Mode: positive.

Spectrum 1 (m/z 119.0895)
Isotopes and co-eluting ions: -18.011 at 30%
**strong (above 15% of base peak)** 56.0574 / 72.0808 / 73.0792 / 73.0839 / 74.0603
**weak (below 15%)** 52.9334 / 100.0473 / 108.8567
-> Mass differences fit CH2O2 to 73.0839. No formula scored well. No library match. Observed at 1018 s. Energy setting: 50.

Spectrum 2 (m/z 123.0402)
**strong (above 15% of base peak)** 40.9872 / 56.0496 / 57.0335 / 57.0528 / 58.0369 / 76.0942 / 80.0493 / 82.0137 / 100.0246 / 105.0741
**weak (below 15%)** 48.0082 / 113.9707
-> Likely magnesium adduct ion: MgC4H7N2O+. The spectrum may be mixed. Observed at 1016 s. Energy setting: 50.

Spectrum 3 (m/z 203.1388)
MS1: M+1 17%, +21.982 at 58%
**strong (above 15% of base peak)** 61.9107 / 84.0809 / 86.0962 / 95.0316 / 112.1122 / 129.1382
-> Ion formula probably C9H19N2O3+. Observed at 1021 s. Energy setting: 50.
Ranked candidates for C9H18N2O3 [M+H]+: Leu-ala, CC(C)CC(N)C(=O)NC(C)C(=O)O 0.11 | Ala-Ile, CCC(C)C(NC(=O)C(C)N)C(=O)O 0.04 | other 0.85
Peaks: 84.0809 C5H10N+ | 86.0962 C5H12N+ | 112.1122 C7H14N+ | 129.1382 C7H17N2+

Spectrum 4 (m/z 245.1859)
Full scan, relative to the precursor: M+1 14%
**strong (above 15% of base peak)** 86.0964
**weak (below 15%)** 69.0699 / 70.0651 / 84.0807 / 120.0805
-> Tentatively H-Leu-Ile-OH, CCC(C)C(NC(=O)C(N)CC(C)C)C(=O)O or a related isomer (C12H24N2O3, [M+H]+). Class: Carboxylic acids and derivatives. Observed at 1018 s. Energy setting: 50.
Peaks: 69.0699 C5H9+ | 70.0651 C4H8N+ | 84.0807 C5H10N+ | 86.0964 C5H12N+ | 120.0805 C8H10N+

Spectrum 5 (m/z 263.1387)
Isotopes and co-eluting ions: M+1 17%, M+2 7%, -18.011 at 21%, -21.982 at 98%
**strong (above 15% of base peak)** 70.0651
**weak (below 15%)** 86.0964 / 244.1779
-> Ion formula probably C14H19N2O3+. Observed at 1018 s. Energy setting: 50.
Ranked candidates for C14H18N2O3 [M+H]+: Prolylyphenylalanine, O=C(O)C(Cc1ccccc1)NC(=O)C1CCCN1 0.21 | other 0.79
Peaks: 70.0651 C4H8N+ | 86.0964 C5H12N+

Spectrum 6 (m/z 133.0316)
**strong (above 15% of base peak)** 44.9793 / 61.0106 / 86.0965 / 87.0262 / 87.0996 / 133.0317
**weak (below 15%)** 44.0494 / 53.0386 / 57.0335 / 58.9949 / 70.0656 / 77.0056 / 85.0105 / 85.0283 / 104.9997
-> Mass differences fit CH2O2 to 87.0262. Low-mass fragments fit 85.0283 C4H5O2+, 57.0335 C3H5O+, 53.0386 C4H5+. No formula scored well. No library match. The spectrum may be mixed. Observed at 1017 s. Energy setting: 50.

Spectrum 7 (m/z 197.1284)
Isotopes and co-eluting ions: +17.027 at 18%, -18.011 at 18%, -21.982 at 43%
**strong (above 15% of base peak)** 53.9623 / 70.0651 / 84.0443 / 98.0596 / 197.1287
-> Ion C10H17N2O2+, likely [M+H]+ of C10H16N2O2; structure open. Observed at 1021 s. Energy setting: 50.
Peaks: 70.0651 C4H8N+ | 84.0443 C4H6NO+ | 98.0596 C5H8NO+ | 197.1287 C10H17N2O2+ (precursor)

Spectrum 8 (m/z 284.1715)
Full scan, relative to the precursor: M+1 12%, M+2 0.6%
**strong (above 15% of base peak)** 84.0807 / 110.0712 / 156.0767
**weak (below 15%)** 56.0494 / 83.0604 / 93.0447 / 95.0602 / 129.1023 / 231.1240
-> Likely lysylhistidine, NCCCCC(N)C(=O)NC(Cc1cnc[nH]1)C(=O)O or a close isomer (C12H21N5O3, [M+H]+). Class: Carboxylic acids and derivatives. Observed at 1016 s. Energy setting: 50.
Ranked candidates for C12H21N5O3 [M+H]+: lysylhistidine, NCCCCC(N)C(=O)NC(Cc1cnc[nH]1)C(=O)O 0.72 | other 0.28
Peaks: 83.0604 C4H7N2+ | 84.0807 C5H10N+ | 95.0602 C5H7N2+ | 110.0712 C5H8N3+ | 129.1023 C6H13N2O+ | 156.0767 C6H10N3O2+ | 231.1240 C12H15N4O+

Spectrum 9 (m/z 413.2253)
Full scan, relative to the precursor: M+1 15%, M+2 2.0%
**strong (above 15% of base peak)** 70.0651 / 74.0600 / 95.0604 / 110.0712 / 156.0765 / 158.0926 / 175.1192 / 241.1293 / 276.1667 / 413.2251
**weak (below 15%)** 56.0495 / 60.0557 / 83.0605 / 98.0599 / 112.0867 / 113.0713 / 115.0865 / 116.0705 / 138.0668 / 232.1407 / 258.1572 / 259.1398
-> Tentatively CC(O)C(N)C(=O)NC(CCCN=C(N)N)C(=O)NC(Cc1cnc[nH]1)C(=O)O or a related isomer (C16H28N8O5, [M+H]+). Class: Polypeptides. Observed at 1017 s. Energy setting: 50.
Ranked candidates for C16H28N8O5 [M+H]+: CC(O)C(N)C(=O)NC(CCCN=C(N)N)C(=O)NC(Cc1cnc[nH]1)C(=O)O 0.55 | other 0.45
Peaks: 56.0495 C3H6N+ | 70.0651 C4H8N+ | 74.0600 C3H8NO+ | 83.0605 C4H7N2+ | 95.0604 C5H7N2+ | 98.0599 C5H8NO+ | 110.0712 C5H8N3+ | 112.0867 C5H10N3+ | 113.0713 C5H9N2O+ | 115.0865 C5H11N2O+ | 116.0705 C5H10NO2+ | 138.0668 C6H8N3O+ | 156.0765 C6H10N3O2+ | 158.0926 C6H12N3O2+ | 175.1192 C6H15N4O2+ | 232.1407 C8H18N5O3+ | 241.1293 C10H17N4O3+ | 259.1398 C10H19N4O4+ | 276.1667 C10H22N5O4+ | 413.2251 C16H29N8O5+ (precursor)

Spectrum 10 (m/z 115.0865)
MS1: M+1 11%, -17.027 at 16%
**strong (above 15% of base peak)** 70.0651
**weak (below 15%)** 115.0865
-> Ion formula C5H11N2O+; adduct and structure open. Observed at 1017 s. Energy setting: 50.
Ranked candidates: Ornithine, NCCCC(N)C(=O)O as [M+H-H2O]+ 0.30 | prolinamide, NC(=O)C1CCCN1 as [M+H]+ 0.07 | 3-aminopiperidin-2-one, NC1CCCNC1=O as [M+H]+ 0.04 | other 0.59
Peaks: 70.0651 C4H8N+ | 115.0865 C5H11N2O+ (precursor)

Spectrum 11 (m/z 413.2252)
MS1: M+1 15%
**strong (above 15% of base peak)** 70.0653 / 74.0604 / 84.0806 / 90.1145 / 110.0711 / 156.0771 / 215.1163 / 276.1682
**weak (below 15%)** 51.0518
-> Tentatively CC(O)C(N)C(=O)NC(CCCN=C(N)N)C(=O)NC(Cc1cnc[nH]1)C(=O)O or a related isomer (C16H28N8O5, [M+H]+). Class: Polypeptides. Observed at 1022 s. Energy setting: 50.
Ranked candidates for C16H28N8O5 [M+H]+: CC(O)C(N)C(=O)NC(CCCN=C(N)N)C(=O)NC(Cc1cnc[nH]1)C(=O)O 0.52 | other 0.48
Peaks: 70.0653 C4H8N+ | 74.0604 C3H8NO+ | 84.0806 C5H10N+ | 110.0711 C5H8N3+ | 156.0771 C6H10N3O2+ | 215.1163 C11H13N5+•

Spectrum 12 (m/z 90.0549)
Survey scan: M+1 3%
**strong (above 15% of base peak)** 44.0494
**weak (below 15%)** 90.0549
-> [M+H]+ of C3H7NO2; best candidate, uncertain: Alanine, CC(N)C(=O)O. Class: Carboxylic acids and derivatives. Observed at 1019 s. Energy setting: 50.
Ranked candidates for C3H7NO2 [M+H]+: Alanine, CC(N)C(=O)O 0.51 | Sarcosine, CNCC(=O)O 0.13 | other 0.36
Peaks: 44.0494 C2H6N+ | 90.0549 C3H8NO2+ (precursor)

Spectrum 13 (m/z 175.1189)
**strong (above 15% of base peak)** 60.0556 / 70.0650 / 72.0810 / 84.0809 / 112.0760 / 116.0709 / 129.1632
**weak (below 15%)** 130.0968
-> [M+H]+ of C6H14N4O2, probably Arginine, NC(N)=NCCCC(N)C(=O)O. Class: Carboxylic acids and derivatives. The spectrum may be mixed. Observed at 1020 s. Energy setting: 50.
Ranked candidates for C6H14N4O2 [M+H]+: Arginine, NC(N)=NCCCC(N)C(=O)O 0.79 | other 0.21
Peaks: 70.0650 C4H8N+ | 72.0810 C4H10N+ | 84.0809 C5H10N+ | 116.0709 C5H10NO2+ from *CCCC(N)C(=O)O | 130.0968 C5H12N3O+

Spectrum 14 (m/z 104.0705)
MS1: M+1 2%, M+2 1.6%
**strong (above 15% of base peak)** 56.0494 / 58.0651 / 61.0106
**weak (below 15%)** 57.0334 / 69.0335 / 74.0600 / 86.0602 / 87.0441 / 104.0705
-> Ion C4H10NO2+, likely [M+H]+ of C4H9NO2; structure open. Observed at 1018 s. Energy setting: 50.
Ranked candidates for C4H9NO2 [M+H]+: (3-aminooxetan-3-yl)methanol, NC1(CO)COC1 0.11 | other 0.89
Peaks: 56.0494 C3H6N+ | 57.0334 C3H5O+ | 58.0651 C3H8N+ | 69.0335 C4H5O+ | 74.0600 C3H8NO+ | 87.0441 C4H7O2+ | 104.0705 C4H10NO2+ (precursor)

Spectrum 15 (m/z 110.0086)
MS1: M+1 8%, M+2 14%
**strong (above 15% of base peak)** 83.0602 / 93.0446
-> Likely magnesium adduct ion: MgC3H4NO2+. This scan alone may not settle the call. Observed at 1018 s. Energy setting: 50.

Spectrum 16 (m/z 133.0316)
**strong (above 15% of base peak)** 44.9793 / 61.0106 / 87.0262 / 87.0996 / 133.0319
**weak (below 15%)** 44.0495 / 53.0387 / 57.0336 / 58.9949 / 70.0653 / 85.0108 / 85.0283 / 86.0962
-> Ion C5H9O2S+, likely [M+H]+ of C5H8O2S; structure open. The spectrum may be mixed. Observed at 1022 s. Energy setting: 50.
Ranked candidates for C5H8O2S [M+H]+: 3-methylsulfanyloxolan-2-one, CSC1CCOC1=O 0.19 | other 0.81
Peaks: 44.9793 CHS+ | 53.0387 C4H5+ | 57.0336 C3H5O+ | 58.9949 C2H3S+ | 61.0106 C2H5S+ | 85.0108 C4H5S+ | 85.0283 C4H5O2+ | 87.0262 C4H7S+ | 133.0319 C5H9O2S+ (precursor)

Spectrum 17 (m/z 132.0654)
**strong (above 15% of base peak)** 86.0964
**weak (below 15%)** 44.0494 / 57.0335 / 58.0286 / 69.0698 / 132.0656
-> Ion formula C5H10NO3+; adduct and structure open. Some main peaks are unassigned, so the spectrum may be mixed. The spectrum may be mixed. Observed at 1020 s. Energy setting: 50.

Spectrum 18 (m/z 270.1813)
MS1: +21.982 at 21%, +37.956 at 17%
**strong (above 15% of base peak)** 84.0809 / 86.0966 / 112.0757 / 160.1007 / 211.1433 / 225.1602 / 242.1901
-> Ion formula probably C13H24N3O3+. Observed at 1020 s. Energy setting: 50.
Peaks: 84.0809 C5H10N+ | 86.0966 C5H12N+ | 112.0757 C6H10NO+ | 211.1433 C11H19N2O2+ | 225.1602 C12H21N2O2+

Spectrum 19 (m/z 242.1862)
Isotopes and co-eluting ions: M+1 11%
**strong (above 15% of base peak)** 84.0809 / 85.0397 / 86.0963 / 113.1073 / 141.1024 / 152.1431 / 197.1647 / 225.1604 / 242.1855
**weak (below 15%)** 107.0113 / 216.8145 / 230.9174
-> Ion C12H24N3O2+, likely [M+H]+ of C12H23N3O2; structure open. Observed at 1022 s. Energy setting: 50.
Ranked candidates for C12H23N3O2 [M+H]+: 3-(4-aminobutyl)-6-(2-methylpropyl)piperazine-2,5-dione, CC(C)CC1NC(=O)C(CCCCN)NC1=O 0.34 | 3-(4-aminobutyl)-6-[(2S)-butan-2-yl]piperazine-2,5-dione, CCC(C)C1NC(=O)C(CCCCN)NC1=O (in silico) 0.12 | other 0.54
Peaks: 84.0809 C5H10N+ | 85.0397 C3H5N2O+ | 86.0963 C5H12N+ | 113.1073 C6H13N2+ | 141.1024 C7H13N2O+ | 152.1431 C10H18N+ | 197.1647 C11H21N2O+ | 225.1604 C12H21N2O2+ | 242.1855 C12H24N3O2+ (precursor)

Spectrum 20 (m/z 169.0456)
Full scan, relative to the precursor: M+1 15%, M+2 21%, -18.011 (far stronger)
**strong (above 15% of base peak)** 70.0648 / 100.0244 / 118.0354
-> Likely magnesium adduct ion: MgC5H9N2O3+. This scan alone may not settle the call. Observed at 1016 s. Energy setting: 50.

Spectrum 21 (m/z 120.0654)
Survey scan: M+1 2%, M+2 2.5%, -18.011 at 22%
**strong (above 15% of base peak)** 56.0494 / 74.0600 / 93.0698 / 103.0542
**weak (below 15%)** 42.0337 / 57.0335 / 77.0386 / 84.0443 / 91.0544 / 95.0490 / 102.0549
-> Ion formula C4H10NO3+; adduct and structure open. Class: Carboxylic acids and derivatives. Observed at 1020 s. Energy setting: 50.
Peaks: 56.0494 C3H6N+ | 57.0335 C3H5O+ | 74.0600 C3H8NO+ | 102.0549 C4H8NO2+

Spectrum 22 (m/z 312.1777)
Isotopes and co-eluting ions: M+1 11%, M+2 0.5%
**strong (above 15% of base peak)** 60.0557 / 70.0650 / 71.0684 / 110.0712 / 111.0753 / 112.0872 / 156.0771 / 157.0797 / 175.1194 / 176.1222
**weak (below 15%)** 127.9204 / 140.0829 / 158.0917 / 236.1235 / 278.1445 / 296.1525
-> Ion C12H22N7O3+, likely [M+H]+ of C12H21N7O3; structure open. Class: Carboxylic acids and derivatives. Observed at 1017 s. Energy setting: 50.
Ranked candidates for C12H21N7O3 [M+H]+: arginylhistidine, N=C(N)NCCCC(N)C(=O)NC(Cc1cnc[nH]1)C(=O)O 0.30 | histidylarginine, NC(N)=NCCCC(NC(=O)C(N)Cc1cnc[nH]1)C(=O)O 0.07 | NC(N)=NCCCC(N)C(=O)n1cnc(CC(N)C(=O)O)c1 0.05 | other 0.58
Peaks: 70.0650 C4H8N+ | 110.0712 C5H8N3+ | 112.0872 C5H10N3+ | 156.0771 C6H10N3O2+ | 158.0917 C6H12N3O2+ | 175.1194 C6H15N4O2+

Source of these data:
Source: Escherichia coli
Instrument: Thermo Orbitrap Exploris 240
Strain: clinical isolate
Material: culture supernatant
Time: 2 h
Dose: 4x MIC
Title: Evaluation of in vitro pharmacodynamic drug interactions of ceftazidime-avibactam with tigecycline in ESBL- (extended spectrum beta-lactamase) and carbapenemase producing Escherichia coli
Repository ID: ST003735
